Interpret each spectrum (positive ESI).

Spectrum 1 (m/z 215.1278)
93.070:11[C7H9+ (loss of C4H10O4)] 95.049:12[C6H7O+ (loss of C5H12O3)] 99.044:22[C5H7O2+ (loss of C6H12O2)] 111.081:16[C7H11O+ (loss of C4H8O3)] 125.096:9[C8H13O+ (loss of C3H6O3)] 135.081:12[C9H11O+ (loss of C2H8O3)] 139.076:12[C8H11O2+ (loss of C3H8O2)] 144.081:100 153.091:9[C9H13O2+ (loss of C2H6O2)] 155.107:13[C9H15O2+ (loss of C2H4O2)] 165.091:15[C10H13O2+ (loss of CH6O2)] 181.086:48[C10H13O3+ (loss of CH6O)] 183.102:60[C10H15O3+ (loss of CH4O)] 199.097:39[C10H15O4+ (loss of CH4)]
Result: C11H19O4+; most likely C11H18O4 as [M+H]+. No structure assigned. Observed at 117 s.

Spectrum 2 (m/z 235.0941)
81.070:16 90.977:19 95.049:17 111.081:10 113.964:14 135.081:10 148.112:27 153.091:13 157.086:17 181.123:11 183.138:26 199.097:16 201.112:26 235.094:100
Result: The ion is C11H16NaO4+. Another ion of the same compound would help confirm this. Observed at 119 s.

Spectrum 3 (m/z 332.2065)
74.097:13 91.890:6 99.044:5[C5H7O2+] 137.060:100[C8H9O2+ (loss of C8H21NO4)] 138.063:4 149.060:33[C9H9O2+ (loss of C7H21NO4)] 162.055:7[C9H8NO2+ (loss of C7H22O4)] 167.070:92[C9H11O3+ (loss of C7H19NO3)] 168.074:7 235.134:5[C14H19O3+ (loss of C2H11NO3)] 281.138:5 283.986:4
Result: Best ion formula, uncertain: C16H30NO6+. This scan alone may not settle the call. Observed at 122 s.

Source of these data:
Organism: Homo sapiens
MS platform: Q Exactive
Preparation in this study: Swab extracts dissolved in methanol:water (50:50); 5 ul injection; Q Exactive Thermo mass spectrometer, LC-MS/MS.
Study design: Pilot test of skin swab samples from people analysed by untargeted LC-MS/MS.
Sample metadata: material: skin swab; method: Q Exactive, LC-MS/MS; extract: methanol:water (50:50)
Study: CMI Loreal pilot swab samples test
